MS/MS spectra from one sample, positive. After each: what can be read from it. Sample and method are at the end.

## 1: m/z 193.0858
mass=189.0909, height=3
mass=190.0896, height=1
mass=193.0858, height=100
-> Composition C11H13O3+; not identified further. This scan alone may not settle the call.

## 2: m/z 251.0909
mass=51.0228, height=24 <C4H3+>
mass=53.0384, height=32 <C4H5+>
mass=55.0540, height=12 <C4H7+>
mass=56.9645, height=16
mass=63.0225, height=21 <C5H3+>
mass=65.0381, height=12 <C5H5+>
mass=67.0537, height=20 <C5H7+>
mass=77.0379, height=18 <C6H5+>
mass=78.0458, height=27 <C6H6+•>
mass=79.0536, height=22 <C6H7+>
mass=81.0693, height=15 <C6H9+>
mass=89.0380, height=86 <C7H5+>
mass=91.0537, height=32 <C7H7+>
mass=93.0694, height=12 <C7H9+>
mass=95.0486, height=100 <C6H7O+>
mass=105.0443, height=30
mass=105.0696, height=11 <C8H9+>
mass=117.0331, height=35 <C8H5O+>
mass=141.0003, height=38
mass=145.0282, height=44 <C9H5O2+>
mass=177.0544, height=81 <C10H9O3+ loss of C3H6O2>
mass=219.0473, height=20
-> [M+H]+ of C13H14O5; a weak lead is COc1cc(C=CC(=O)OCC2CO2)ccc1O or something close to it. Likely class: Cinnamic acids and derivatives. Confidence 0.50.
Structure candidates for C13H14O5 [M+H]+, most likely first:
COc1cc(C=CC(=O)OCC2CO2)ccc1O (33%)
2-oxopropyl 3-(4-hydroxy-3-methoxyphenyl)prop-2-enoate, COc1cc(C=CC(=O)OCC(C)=O)ccc1O (15%)
not listed (52%)

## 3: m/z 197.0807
mass=50.0150, height=9
mass=51.0228, height=23 <C4H3+>
mass=53.0384, height=16 <C4H5+>
mass=55.9342, height=17
mass=56.9346, height=7
mass=56.9419, height=3
mass=65.0382, height=5 <C5H5+>
mass=67.0537, height=4
mass=72.9365, height=5
mass=77.0379, height=12 <C6H5+>
mass=79.0536, height=10 <C6H7+>
mass=90.9472, height=4
mass=91.0537, height=8 <C7H7+>
mass=95.0486, height=54 <C6H7O+>
mass=105.0331, height=100 <C7H5O+ loss of C3H8O3>
mass=105.0442, height=20
mass=105.0694, height=3
mass=107.0852, height=5 <C8H11+ loss of C2H2O4>
mass=123.0437, height=3
mass=123.0800, height=3
mass=123.9452, height=3
mass=133.1009, height=4
-> [M+H]+ of C10H12O4; best candidate, uncertain: 2,3-dihydroxypropyl benzoate, O=C(OCC(O)CO)c1ccccc1. Likely class: Benzene and substituted derivatives. Confidence 0.51.
Structure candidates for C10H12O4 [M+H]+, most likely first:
2,3-dihydroxypropyl benzoate, O=C(OCC(O)CO)c1ccccc1 (51%)
not listed (49%)

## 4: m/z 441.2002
mass=72.0801, height=7 <C4H10N+>
mass=89.0380, height=27 <C7H5+>
mass=117.0331, height=43 <C8H5O+>
mass=134.0359, height=4
mass=145.0282, height=65 <C9H5O2+>
mass=149.0595, height=11 <C9H9O2+ (*C=Cc1ccc(O)c(OC)c1)>
mass=177.0543, height=100 <C10H9O3+ feruloyl acylium>
mass=265.1543, height=37 <C14H21N2O3+ (*NCCCCNC(=O)C=Cc1ccc(O)c(OC)c1)>
mass=395.1904, height=3
mass=441.2068, height=12
-> Likely Diferuloyl putrescine, COc1cc(C=CC(=O)NCCCCNC(=O)C=Cc2ccc(O)c(OC)c2)ccc1O (C24H28N2O6, [M+H]+). Likely class: Cinnamic acids and derivatives. Confidence 0.86.
Structure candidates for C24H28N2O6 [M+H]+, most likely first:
Diferuloyl putrescine, COc1cc(C=CC(=O)NCCCCNC(=O)C=Cc2ccc(O)c(OC)c2)ccc1O (86%)
not listed (14%)

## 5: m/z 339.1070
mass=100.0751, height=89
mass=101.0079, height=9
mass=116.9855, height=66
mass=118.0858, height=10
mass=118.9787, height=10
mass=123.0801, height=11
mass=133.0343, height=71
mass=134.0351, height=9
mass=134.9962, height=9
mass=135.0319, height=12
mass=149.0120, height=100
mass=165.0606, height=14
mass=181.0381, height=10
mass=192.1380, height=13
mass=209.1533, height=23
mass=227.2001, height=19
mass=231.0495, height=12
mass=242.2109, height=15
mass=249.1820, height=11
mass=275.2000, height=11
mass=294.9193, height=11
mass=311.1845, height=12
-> Composition C16H19O8+; not identified further. This scan alone may not settle the call. Some main peaks are unassigned, so the spectrum may be mixed.

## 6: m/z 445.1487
mass=53.0384, height=24 <C4H5+>
mass=55.0540, height=51 <C4H7+>
mass=56.9646, height=26
mass=60.0805, height=40
mass=67.0537, height=86 <C5H7+>
mass=69.0330, height=70 <C4H5O+>
mass=69.0693, height=25 <C5H9+>
mass=81.0328, height=44 <C5H5O+>
mass=81.0693, height=91 <C6H9+>
mass=85.0278, height=46 <C4H5O2+>
mass=89.0380, height=38 <C7H5+>
mass=91.0569, height=34
mass=95.0850, height=74 <C7H11+>
mass=97.0280, height=27 <C5H5O2+>
mass=99.0437, height=23 <C5H7O2+>
mass=109.0281, height=24 <C6H5O2+>
mass=109.1008, height=44 <C8H13+>
mass=117.0331, height=33 <C8H5O+>
mass=127.0387, height=57 <C6H7O3+>
mass=145.0283, height=49 <C9H5O2+>
mass=177.0544, height=100 <C10H9O3+>
mass=231.0497, height=40 <C9H11O7+>
-> Likely Diferuloyl glycerol, COc1cc(C=CC(=O)OCC(O)COC(=O)C=Cc2ccc(O)c(OC)c2)ccc1O or a close isomer (C23H24O9, [M+H]+). Confidence 0.77.
Structure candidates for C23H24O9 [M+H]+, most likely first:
Diferuloyl glycerol, COc1cc(C=CC(=O)OCC(O)COC(=O)C=Cc2ccc(O)c(OC)c2)ccc1O (29%)
1,2-diferuloyl-glycerol, COc1cc(C=CC(=O)OCC(CO)OC(=O)C=Cc2ccc(O)c(OC)c2)ccc1O (12%)
not listed (59%)

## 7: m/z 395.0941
mass=55.0176, height=41 <C3H3O+>
mass=56.9646, height=68
mass=68.9966, height=42 <C3HO2+>
mass=79.0536, height=38 <C6H7+>
mass=81.0329, height=44 <C5H5O+>
mass=91.0537, height=97 <C7H7+>
mass=95.0485, height=48 <C6H7O+>
mass=103.0537, height=40 <C8H7+>
mass=105.0332, height=38 <C7H5O+>
mass=135.0438, height=45 <C8H7O2+>
mass=137.0231, height=72 <C7H5O3+>
mass=141.0178, height=35 <C6H5O4+>
mass=147.0439, height=34 <C9H7O2+>
mass=161.0229, height=39 <C9H5O3+>
mass=165.0181, height=83 <C8H5O4+>
mass=183.0285, height=100 <C8H7O5+>
mass=187.0389, height=38 <C11H7O3+>
mass=226.8930, height=38
mass=295.0596, height=34
-> Likely formula C16H20O10 ([M+Na]+, ion C16H20NaO10+). Likely class: Organooxygen compounds. This scan alone may not settle the call. Confidence 0.79.

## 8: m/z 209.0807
mass=51.0228, height=30 <C4H3+>
mass=53.0384, height=35 <C4H5+>
mass=55.0176, height=34 <C3H3O+>
mass=55.0540, height=28 <C4H7+>
mass=56.9645, height=37
mass=63.0225, height=37 <C5H3+>
mass=65.0381, height=66 <C5H5+>
mass=67.0537, height=47 <C5H7+>
mass=78.0458, height=48 <C6H6+•>
mass=79.0535, height=54 <C6H7+>
mass=81.0692, height=37 <C6H9+>
mass=89.0379, height=66 <C7H5+>
mass=91.0536, height=100 <C7H7+>
mass=93.0694, height=45 <C7H9+>
mass=95.0485, height=86 <C6H7O+>
mass=95.0850, height=29 <C7H11+>
mass=105.0694, height=28 <C8H9+>
mass=107.0850, height=45 <C8H11+>
mass=121.0645, height=33 <C8H9O+ loss of C3H4O3>
mass=145.0282, height=48 <C9H5O2+ loss of C2H8O2>
mass=149.0596, height=31 <C9H9O2+ loss of C2H4O2>
mass=177.0542, height=28 <C10H9O3+ loss of CH4O>
-> Likely Methyl ferulate, COC(=O)C=Cc1ccc(O)c(OC)c1 or a close isomer (C11H12O4, [M+H]+). Confidence 0.72.
Structure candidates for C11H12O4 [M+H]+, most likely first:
Methyl ferulate, COC(=O)C=Cc1ccc(O)c(OC)c1 (34%)
COC(=O)C1=CC2CC1C=C2C(=O)OC (4%)
COC(=O)C1=CCC2C(C(=O)OC)=CC12 (4%)
not listed (58%)

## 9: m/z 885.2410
mass=81.0329, height=3
mass=83.0097, height=3
mass=109.0281, height=10 <C6H5O2+>
mass=117.0331, height=3
mass=127.0387, height=5 <C6H7O3+>
mass=145.0282, height=29 <C9H5O2+>
mass=149.0207, height=11 <C6H6NaO3+>
mass=169.0493, height=10 <C8H9O4+>
mass=177.0544, height=100 <C10H9O3+>
mass=199.0363, height=38 <C10H8NaO3+>
mass=210.1732, height=5
mass=217.0470, height=2
mass=249.0758, height=3
mass=259.0571, height=3
mass=329.0834, height=7 <C12H18NaO9+>
mass=331.0780, height=4
mass=343.0782, height=95 <C16H16NaO7+>
mass=385.0887, height=6 <C18H18NaO8+>
mass=403.0991, height=4 <C18H20NaO9+>
mass=421.1096, height=4
mass=579.1475, height=2
mass=597.1567, height=9
-> [M+Na]+ of C40H46O21; a weak lead is COc1cc(C=CC(=O)OCC2OC(COC(C)=O)(OC3OC(COC(C)=O)C(O)C(OC(C)=O)C3OC(C)=O)C(OC(=O)C=Cc3ccc(O)c(OC)c3)C2O)ccc1O or something close to it. Likely class: Carboxylic acids and derivatives. Confidence 0.53.
Structure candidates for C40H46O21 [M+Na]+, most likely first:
COc1cc(C=CC(=O)OCC2OC(COC(C)=O)(OC3OC(COC(C)=O)C(OC(C)=O)C(O)C3OC(C)=O)C(OC(=O)C=Cc3ccc(O)c(OC)c3)C2O)ccc1O (30%)
COc1cc(C=CC(=O)OCC2OC(COC(C)=O)(OC3OC(COC(C)=O)C(O)C(OC(C)=O)C3OC(C)=O)C(OC(=O)C=Cc3ccc(O)c(OC)c3)C2O)ccc1O (19%)
COc1cc(C=CC(=O)OCC2OC(COC(C)=O)(OC3OC(COC(C)=O)C(OC(C)=O)C(OC(C)=O)C3O)C(OC(=O)C=Cc3ccc(O)c(OC)c3)C2O)ccc1O (12%)
COc1cc(C=CC(=O)OCC2OC(CO)(OC3OC(COC(C)=O)C(OC(C)=O)C(OC(C)=O)C3OC(C)=O)C(OC(=O)C=Cc3ccc(O)c(OC)c3)C2O)ccc1O (6%)
not listed (33%)

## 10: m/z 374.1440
mass=53.0384, height=4 <C4H5+>
mass=55.0177, height=4
mass=57.0332, height=3
mass=60.0805, height=2
mass=61.0281, height=3
mass=65.0382, height=6 <C5H5+>
mass=68.9966, height=2
mass=69.0330, height=17 <C4H5O+>
mass=73.0279, height=3
mass=81.0329, height=10 <C5H5O+>
mass=85.0279, height=32 <C4H5O2+>
mass=87.0071, height=14 <C3H3O3+>
mass=91.0537, height=100 <C7H7+>
mass=97.0280, height=11 <C5H5O2+>
mass=99.0437, height=4 <C5H7O2+>
mass=105.0179, height=21 <C3H5O4+>
mass=109.0282, height=10 <C6H5O2+>
mass=127.0387, height=22 <C6H7O3+>
mass=145.0494, height=12 <C6H9O4+>
mass=159.0287, height=7 <C6H7O5+>
mass=189.0396, height=2
mass=231.0499, height=5 <C9H11O7+>
-> [M+NH4]+ of C16H20O9; a weak lead is O=C(O)CC(=O)OCC1OC(OCc2ccccc2)C(O)C(O)C1O or something close to it. Likely class: Organooxygen compounds. Confidence 0.55.
Structure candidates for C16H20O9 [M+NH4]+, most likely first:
O=C(O)CC(=O)OCC1OC(OCc2ccccc2)C(O)C(O)C1O (55%)
not listed (45%)

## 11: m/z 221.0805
mass=51.0228, height=26 <C4H3+>
mass=53.0384, height=29 <C4H5+>
mass=55.0540, height=13 <C4H7+>
mass=56.9645, height=23
mass=65.0381, height=61 <C5H5+>
mass=67.0537, height=22 <C5H7+>
mass=77.0379, height=14 <C6H5+>
mass=79.0536, height=24 <C6H7+>
mass=81.0693, height=17 <C6H9+>
mass=91.0537, height=100 <C7H7+>
mass=93.0694, height=14 <C7H9+>
mass=95.0486, height=81 <C6H7O+>
mass=95.0849, height=12
mass=105.0443, height=32
mass=105.0695, height=28 <C8H9+>
mass=107.0851, height=13 <C8H11+>
mass=115.0539, height=12 <C9H7+>
mass=119.0489, height=22 <C8H7O+>
mass=119.0851, height=20 <C9H11+>
mass=147.0438, height=86 <C9H7O2+ loss of C3H6O2>
-> Likely formula C12H12O4 ([M+H]+, ion C12H13O4+). Confidence 0.78.

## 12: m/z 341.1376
mass=56.9645, height=66
mass=67.0538, height=25 <C5H7+>
mass=79.0536, height=42 <C6H7+>
mass=81.0693, height=28 <C6H9+>
mass=91.0537, height=39 <C7H7+>
mass=94.0408, height=27 <C6H6O+•>
mass=95.0487, height=32 <C6H7O+>
mass=105.0696, height=25 <C8H9+>
mass=115.0539, height=35 <C9H7+>
mass=137.0595, height=100 <C8H9O2+>
mass=167.0701, height=28 <C9H11O3+>
mass=175.0753, height=28 <C11H11O2+>
mass=178.0775, height=28 <C14H10+•>
mass=183.0623, height=29
mass=187.0750, height=41 <C12H11O2+>
mass=189.0696, height=34 <C15H9+>
mass=191.0852, height=27 <C15H11+>
mass=202.0774, height=36 <C16H10+•>
mass=209.0782, height=29
mass=281.1170, height=25 <C18H17O3+ loss of C2H4O2>
-> Tentative composition C20H21O5+. Confidence 0.84.

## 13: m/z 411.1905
mass=65.0381, height=3
mass=72.0801, height=7 <C4H10N+>
mass=78.0458, height=4
mass=89.0380, height=42 <C7H5+>
mass=91.0537, height=27 <C7H7+ benzyl/tropylium>
mass=105.0696, height=3
mass=117.0331, height=49 <C8H5O+>
mass=119.0489, height=26 <C8H7O+ (*C=Cc1ccc(O)cc1)>
mass=127.0388, height=4
mass=134.0360, height=5
mass=135.0437, height=3
mass=145.0283, height=63 <C9H5O2+>
mass=147.0439, height=58 <C9H7O2+ coumaroyl acylium>
mass=149.0595, height=15 <C9H9O2+>
mass=177.0544, height=100 <C10H9O3+ feruloyl acylium>
mass=180.8878, height=3
mass=218.1173, height=4
mass=226.8930, height=4
mass=235.1438, height=32 <C13H19N2O2+ (*NCCCCNC(=O)C=Cc1ccc(O)cc1)>
mass=265.1543, height=27 <C14H21N2O3+>
mass=287.8305, height=4
mass=336.8022, height=4
-> Likely COc1cc(C=CC(=O)NCCCCNC(=O)C=Cc2ccc(O)cc2)ccc1O (C23H26N2O5, [M+H]+). Likely class: Cinnamic acids and derivatives. Confidence 0.72.
Structure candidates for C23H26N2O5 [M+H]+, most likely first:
COc1cc(C=CC(=O)NCCCCNC(=O)C=Cc2ccc(O)cc2)ccc1O (72%)
Coumaroyl feruloylputrescine, COc1cc(C=CC(=O)N(CCCCN)C(=O)C=Cc2ccc(O)cc2)ccc1O (4%)
not listed (24%)

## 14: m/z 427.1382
mass=55.0540, height=17 <C4H7+>
mass=67.0537, height=30 <C5H7+>
mass=69.0330, height=29 <C4H5O+>
mass=81.0330, height=13 <C5H5O+>
mass=81.0693, height=28 <C6H9+>
mass=89.0380, height=44 <C7H5+>
mass=95.0851, height=20 <C7H11+>
mass=99.0436, height=12 <C5H7O2+>
mass=109.1007, height=12 <C8H13+>
mass=117.0331, height=47 <C8H5O+>
mass=127.0387, height=12 <C6H7O3+>
mass=145.0283, height=63 <C9H5O2+>
mass=149.0596, height=12 <C9H9O2+>
mass=177.0545, height=100 <C10H9O3+>
mass=197.8903, height=14
mass=213.0392, height=13 <C9H9O6+>
mass=226.8932, height=21
mass=231.0498, height=15 <C9H11O7+>
mass=287.8305, height=12
mass=337.8031, height=22
mass=382.8012, height=19
mass=427.1372, height=27 <C23H23O8+ (precursor)>
-> Tentative composition C23H23O8+. Confidence 0.62.

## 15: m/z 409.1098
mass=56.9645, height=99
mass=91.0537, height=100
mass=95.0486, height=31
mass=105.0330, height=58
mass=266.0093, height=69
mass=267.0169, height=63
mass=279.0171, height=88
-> Composition C17H22NaO10+; not identified further. This scan alone may not settle the call. Some main peaks are unassigned, so the spectrum may be mixed.

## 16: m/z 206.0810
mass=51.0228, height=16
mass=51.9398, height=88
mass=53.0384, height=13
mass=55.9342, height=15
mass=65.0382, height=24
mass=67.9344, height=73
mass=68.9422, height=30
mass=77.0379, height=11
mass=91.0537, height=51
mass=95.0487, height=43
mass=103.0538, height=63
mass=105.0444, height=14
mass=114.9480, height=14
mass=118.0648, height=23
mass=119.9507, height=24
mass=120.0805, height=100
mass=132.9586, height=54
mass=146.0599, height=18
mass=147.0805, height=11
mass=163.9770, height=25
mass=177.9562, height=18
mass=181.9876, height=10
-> Tentative composition C11H12NO3+. Some main peaks are unassigned, so the spectrum may be mixed.

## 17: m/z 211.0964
mass=51.0228, height=5 <C4H3+>
mass=53.0384, height=5 <C4H5+>
mass=55.0540, height=4 <C4H7+>
mass=65.0382, height=30 <C5H5+>
mass=67.0538, height=11 <C5H7+>
mass=69.0694, height=5 <C5H9+>
mass=79.0536, height=13 <C6H7+>
mass=81.0693, height=8 <C6H9+>
mass=91.0537, height=100 <C7H7+>
mass=93.0695, height=4
mass=95.0487, height=12 <C6H7O+>
mass=95.0851, height=6 <C7H11+>
mass=105.0695, height=5 <C8H9+>
mass=107.0852, height=4 <C8H11+>
mass=109.0645, height=4
mass=119.0853, height=6 <C9H11+ loss of C2H4O4>
mass=123.0437, height=10 <C7H7O2+ loss of C4H8O2>
mass=123.0802, height=5 <C8H11O+ loss of C3H4O3>
mass=123.1166, height=4 <C9H15+ loss of C2O4>
mass=151.0752, height=8 <C9H11O2+ loss of C2H4O2>
mass=151.1116, height=13
mass=179.0701, height=9 <C10H11O3+ loss of CH4O>
-> Likely formula C11H14O4 ([M+H]+, ion C11H15O4+). Confidence 0.90.
Structure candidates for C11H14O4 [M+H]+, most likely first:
Dimethyl carbate, COC(=O)C1C2C=CC(C2)C1C(=O)OC (45%)
not listed (55%)

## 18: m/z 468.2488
mass=52.0258, height=2
mass=65.0381, height=1
mass=72.0802, height=7 <C4H10N+>
mass=89.0380, height=10 <C7H5+>
mass=91.0537, height=12 <C7H7+>
mass=112.1116, height=2
mass=117.0332, height=24 <C8H5O+>
mass=119.0489, height=22 <C8H7O+>
mass=129.1384, height=1
mass=134.0360, height=2
mass=135.0438, height=1
mass=145.0283, height=39 <C9H5O2+>
mass=147.0439, height=73 <C9H7O2+>
mass=149.0596, height=7 <C9H9O2+>
mass=177.0545, height=44 <C10H9O3+>
mass=204.1018, height=32 <C12H14NO2+>
mass=234.1122, height=8 <C13H16NO3+>
mass=248.1280, height=2
mass=292.2015, height=5 <C16H26N3O2+>
mass=322.2125, height=4 <C17H28N3O3+>
mass=451.2208, height=2
mass=468.2491, height=100 <C26H34N3O5+ (precursor)>
-> [M+H]+ of C26H33N3O5; a weak lead is COc1cc(C=CC(=O)NCCCNCCCCNC(=O)C=Cc2ccc(O)cc2)ccc1O or something close to it. Confidence 0.52.
Structure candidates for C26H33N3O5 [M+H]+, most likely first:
COc1cc(C=CC(=O)N(CCCCN)CCCNC(=O)C=Cc2ccc(O)cc2)ccc1O (18%)
COc1cc(C=CC(=O)NCCCN(CCCCN)C(=O)C=Cc2ccc(O)cc2)ccc1O (10%)
COc1cc(C=CC(=O)NCCCCNCCCNC(=O)C=Cc2ccc(O)cc2)ccc1O (4%)
COc1cc(C=CC(=O)NCCCNCCCCNC(=O)C=Cc2ccc(O)cc2)ccc1O (4%)
not listed (64%)

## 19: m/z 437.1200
mass=67.0538, height=83 <C5H7+>
mass=81.0693, height=100 <C6H9+>
-> Tentative composition C22H22NaO8+. This scan alone may not settle the call. Confidence 0.82.
